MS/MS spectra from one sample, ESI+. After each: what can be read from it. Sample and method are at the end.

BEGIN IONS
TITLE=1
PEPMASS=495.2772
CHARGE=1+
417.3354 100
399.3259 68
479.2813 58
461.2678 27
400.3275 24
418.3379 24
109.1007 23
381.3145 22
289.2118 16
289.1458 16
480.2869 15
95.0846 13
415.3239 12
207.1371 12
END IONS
By mass alone: 109.1007 C8H13+, 95.0846 C7H11+. No confident formula. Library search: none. tR 0.9 min.

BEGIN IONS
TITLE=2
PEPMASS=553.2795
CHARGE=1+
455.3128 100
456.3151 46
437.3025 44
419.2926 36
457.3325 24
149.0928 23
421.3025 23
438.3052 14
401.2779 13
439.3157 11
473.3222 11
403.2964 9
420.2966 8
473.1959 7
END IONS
C27H46NaO8S+; most likely C27H46O8S as [M+Na]+. No structure assigned. tR 1.0 min.

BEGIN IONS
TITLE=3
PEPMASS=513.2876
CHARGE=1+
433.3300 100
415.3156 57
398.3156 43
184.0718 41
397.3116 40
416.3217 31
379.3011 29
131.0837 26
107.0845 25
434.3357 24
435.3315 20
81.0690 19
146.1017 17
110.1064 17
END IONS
Losses from the precursor: SO3 to 433.3300. By mass alone: 81.0690 C6H9+. No confident formula. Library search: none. tR 1.0 min.

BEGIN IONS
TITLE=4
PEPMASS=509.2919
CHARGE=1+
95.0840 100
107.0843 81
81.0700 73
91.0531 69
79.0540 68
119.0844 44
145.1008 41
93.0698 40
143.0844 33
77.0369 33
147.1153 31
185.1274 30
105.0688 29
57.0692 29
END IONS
By mass alone: 145.1008 C11H13+, 93.0698 C7H9+, 81.0700 C6H9+, 79.0540 C6H7+, 57.0692 C4H9+. No confident formula. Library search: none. tR 1.0 min.

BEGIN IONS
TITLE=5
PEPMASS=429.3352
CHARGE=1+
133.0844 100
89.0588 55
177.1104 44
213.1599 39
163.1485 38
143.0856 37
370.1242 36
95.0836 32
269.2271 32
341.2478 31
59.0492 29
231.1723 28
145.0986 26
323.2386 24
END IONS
The ion is C28H45O3+. A better scan would help confirm this. Some main peaks are unassigned, so the spectrum may be mixed. tR 1.0 min.

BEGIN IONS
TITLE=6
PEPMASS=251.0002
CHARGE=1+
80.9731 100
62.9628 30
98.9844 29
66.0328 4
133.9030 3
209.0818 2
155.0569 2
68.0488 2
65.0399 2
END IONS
Ion formula probably C6H14Cl2O4P+. tR 1.1 min.
Chance of each structure for C6H13Cl2O4P [M+H]+: Bis-(1-chloro-2-propyl) phosphate, CC(CCl)OP(=O)(O)OC(C)CCl 0.26 | bis(2-chloroethyl) ethyl phosphate, CCOP(=O)(OCCCl)OCCCl 0.19 | bis(2-chloropropyl) hydrogen phosphate, CC(Cl)COP(=O)(O)OCC(C)Cl 0.03 | not listed 0.52

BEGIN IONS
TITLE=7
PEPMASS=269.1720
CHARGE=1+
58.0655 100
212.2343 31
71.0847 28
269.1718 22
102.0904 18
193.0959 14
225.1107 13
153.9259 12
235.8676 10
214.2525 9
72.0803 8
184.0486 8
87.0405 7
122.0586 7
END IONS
By mass alone: 72.0803 C4H10N+, 71.0847 C5H11+, 58.0655 C3H8N+. No confident formula. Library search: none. tR 1.9 min.

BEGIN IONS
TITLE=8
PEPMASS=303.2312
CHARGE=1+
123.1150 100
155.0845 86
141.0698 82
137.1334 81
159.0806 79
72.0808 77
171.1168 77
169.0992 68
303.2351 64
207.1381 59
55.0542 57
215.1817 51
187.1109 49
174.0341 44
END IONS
By mass alone: 171.1168 C13H15+, 72.0808 C4H10N+, 55.0542 C4H7+. No confident formula. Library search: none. tR 3.6 min.

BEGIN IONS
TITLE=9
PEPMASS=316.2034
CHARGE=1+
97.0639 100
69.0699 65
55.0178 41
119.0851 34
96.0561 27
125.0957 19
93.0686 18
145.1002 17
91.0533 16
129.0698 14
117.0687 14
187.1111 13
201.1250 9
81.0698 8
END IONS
By mass alone: 145.1002 C11H13+, 129.0698 C10H9+, 119.0851 C9H11+, 91.0533 C7H7+, 81.0698 C6H9+, 69.0699 C5H9+, 55.0178 C3H3O+. Ranked ion formulas (unconfirmed): C16H31NO3P+ (87% of fragment height). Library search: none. tR 4.1 min.

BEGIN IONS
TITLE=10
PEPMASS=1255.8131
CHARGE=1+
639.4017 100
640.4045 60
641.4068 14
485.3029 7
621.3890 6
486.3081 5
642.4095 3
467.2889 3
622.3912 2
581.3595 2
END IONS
The ion is C80H112NaO10+. Another ion of the same compound would help confirm this. Some main peaks are unassigned, so the spectrum may be mixed. tR 4.5 min.

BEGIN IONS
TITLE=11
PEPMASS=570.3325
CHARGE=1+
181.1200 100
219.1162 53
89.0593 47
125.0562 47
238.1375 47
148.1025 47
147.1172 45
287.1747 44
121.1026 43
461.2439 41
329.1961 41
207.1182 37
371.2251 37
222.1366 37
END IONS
By mass alone: 147.1172 C11H15+, 89.0593 C4H9O2+. No confident formula. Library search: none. tR 5.5 min.

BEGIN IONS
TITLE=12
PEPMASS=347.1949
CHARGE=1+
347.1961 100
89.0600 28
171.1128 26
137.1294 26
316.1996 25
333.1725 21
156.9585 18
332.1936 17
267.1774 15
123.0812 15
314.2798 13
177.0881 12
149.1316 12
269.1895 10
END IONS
By mass alone: 149.1316 C11H17+, 123.0812 C8H11O+, 89.0600 C4H9O2+. No confident formula. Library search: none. tR 5.8 min.

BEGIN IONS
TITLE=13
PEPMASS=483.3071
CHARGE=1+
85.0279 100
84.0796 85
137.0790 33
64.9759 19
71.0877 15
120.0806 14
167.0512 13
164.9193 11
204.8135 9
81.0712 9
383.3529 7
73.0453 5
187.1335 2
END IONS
By mass alone: 120.0806 C8H10N+, 85.0279 C4H5O2+. No confident formula. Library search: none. tR 6.7 min.

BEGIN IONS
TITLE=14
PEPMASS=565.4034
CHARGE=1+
173.1313 100
145.1004 97 C11H13+
133.1016 79 C10H13+
121.1014 69 C9H13+
135.1168 67 C10H15+
109.1007 65 C8H13+
565.4050 64 precursor
207.1153 63
95.0849 61 C7H11+
283.2030 60
136.1187 58
137.0954 56 C9H13O+
209.1337 55
143.0865 55
END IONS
The ion is C40H53O2+. Class: Prenol lipids. tR 7.2 min.

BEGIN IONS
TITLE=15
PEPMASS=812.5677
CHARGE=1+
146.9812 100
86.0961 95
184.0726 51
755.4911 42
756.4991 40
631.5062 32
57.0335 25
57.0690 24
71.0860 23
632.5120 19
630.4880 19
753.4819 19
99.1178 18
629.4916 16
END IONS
By mass alone: 86.0961 C5H12N+, 71.0860 C5H11+, 57.0690 C4H9+, 57.0335 C3H5O+. No confident formula. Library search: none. tR 8.2 min.

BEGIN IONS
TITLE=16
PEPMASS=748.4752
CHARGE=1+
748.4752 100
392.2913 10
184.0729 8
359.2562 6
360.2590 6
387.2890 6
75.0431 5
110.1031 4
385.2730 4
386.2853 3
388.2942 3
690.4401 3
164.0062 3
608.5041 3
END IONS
By mass alone: 75.0431 C3H7O2+. No confident formula. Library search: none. tR 8.3 min.

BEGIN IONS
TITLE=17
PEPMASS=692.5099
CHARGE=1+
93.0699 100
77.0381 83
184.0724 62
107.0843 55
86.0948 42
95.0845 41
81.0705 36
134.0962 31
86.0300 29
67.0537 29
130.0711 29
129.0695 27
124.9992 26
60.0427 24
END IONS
By mass alone: 134.0962 C9H12N+, 129.0695 C10H9+, 93.0699 C7H9+, 81.0705 C6H9+, 77.0381 C6H5+, 67.0537 C5H7+. No confident formula. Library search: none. tR 8.3 min.

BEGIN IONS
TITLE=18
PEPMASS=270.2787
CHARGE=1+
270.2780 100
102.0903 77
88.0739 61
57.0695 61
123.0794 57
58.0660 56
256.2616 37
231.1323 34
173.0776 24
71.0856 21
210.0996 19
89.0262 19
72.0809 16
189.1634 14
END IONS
Ion formula probably C17H36NO+. tR 8.3 min.

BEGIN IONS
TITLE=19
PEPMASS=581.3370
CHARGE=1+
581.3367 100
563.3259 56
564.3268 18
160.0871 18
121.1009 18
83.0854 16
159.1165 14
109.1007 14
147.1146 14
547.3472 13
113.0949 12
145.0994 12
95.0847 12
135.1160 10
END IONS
Losses from the precursor: H2O to 563.3259, H2S to 547.3472. By mass alone: 159.1165 C12H15+, 135.1160 C10H15+, 121.1009 C9H13+, 109.1007 C8H13+, 95.0847 C7H11+, 83.0854 C6H11+. No confident formula. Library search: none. tR 8.4 min.

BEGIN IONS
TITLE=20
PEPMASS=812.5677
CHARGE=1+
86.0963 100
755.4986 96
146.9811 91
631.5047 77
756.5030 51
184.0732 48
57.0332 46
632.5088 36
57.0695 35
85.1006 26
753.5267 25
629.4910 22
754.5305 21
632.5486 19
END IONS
Losses from the precursor: C4H8 to 756.5030. By mass alone: 86.0963 C5H12N+, 85.1006 C6H13+, 57.0695 C4H9+, 57.0332 C3H5O+. No confident formula. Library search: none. tR 8.7 min.

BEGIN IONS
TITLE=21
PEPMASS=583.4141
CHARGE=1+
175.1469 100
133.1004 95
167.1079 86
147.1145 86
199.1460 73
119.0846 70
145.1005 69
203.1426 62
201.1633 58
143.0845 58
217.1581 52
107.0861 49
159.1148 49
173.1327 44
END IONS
Ion formula probably C40H55O3+. tR 8.7 min.

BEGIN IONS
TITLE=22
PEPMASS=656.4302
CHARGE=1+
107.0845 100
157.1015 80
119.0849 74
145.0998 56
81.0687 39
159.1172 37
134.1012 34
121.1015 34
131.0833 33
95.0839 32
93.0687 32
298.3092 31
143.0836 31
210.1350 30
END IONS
By mass alone: 159.1172 C12H15+, 157.1015 C12H13+, 121.1015 C9H13+, 119.0849 C9H11+. No confident formula. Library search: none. tR 8.7 min.

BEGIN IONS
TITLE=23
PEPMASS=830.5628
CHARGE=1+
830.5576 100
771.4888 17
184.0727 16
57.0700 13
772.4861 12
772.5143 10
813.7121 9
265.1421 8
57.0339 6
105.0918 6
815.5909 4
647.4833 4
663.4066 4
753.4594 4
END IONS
Losses from the precursor: C3H9N to 771.4888. By mass alone: 105.0918 C5H13O2+, 57.0700 C4H9+, 57.0339 C3H5O+. No confident formula. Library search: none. tR 9.1 min.

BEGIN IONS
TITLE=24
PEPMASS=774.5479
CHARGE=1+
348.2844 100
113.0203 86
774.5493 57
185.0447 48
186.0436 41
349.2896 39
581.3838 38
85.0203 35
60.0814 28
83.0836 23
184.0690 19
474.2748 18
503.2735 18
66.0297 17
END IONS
By mass alone: 60.0814 C3H10N+. No confident formula. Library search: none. tR 9.6 min.

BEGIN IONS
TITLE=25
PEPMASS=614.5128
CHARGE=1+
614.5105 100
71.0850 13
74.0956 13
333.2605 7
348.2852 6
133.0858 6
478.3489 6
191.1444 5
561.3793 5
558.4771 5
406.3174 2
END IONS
By mass alone: 74.0956 C4H12N+, 71.0850 C5H11+. No confident formula. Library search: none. tR 11.1 min.

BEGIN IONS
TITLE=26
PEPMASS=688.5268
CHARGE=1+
325.2724 100 C20H37O3+
326.2756 48
364.2599 45 C18H39NO4P+
547.5055 7 C36H67O3+ (C2H8NO4P lost)
155.1055 7
670.5262 5
365.2691 4 C22H37O4+
141.1257 4
629.3801 4
553.1815 4
215.1666 4
69.0701 4
656.1071 4
592.5010 4
END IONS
Ion formula probably C38H75NO7P+. tR 14.5 min.

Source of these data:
Species: Tunicata
MS platform: 6545 Q-TOF LC/MS
Preparation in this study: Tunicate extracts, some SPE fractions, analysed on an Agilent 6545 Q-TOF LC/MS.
Method: Agilent 6545 Q-TOF LC/MS
Material: tunicate
Study: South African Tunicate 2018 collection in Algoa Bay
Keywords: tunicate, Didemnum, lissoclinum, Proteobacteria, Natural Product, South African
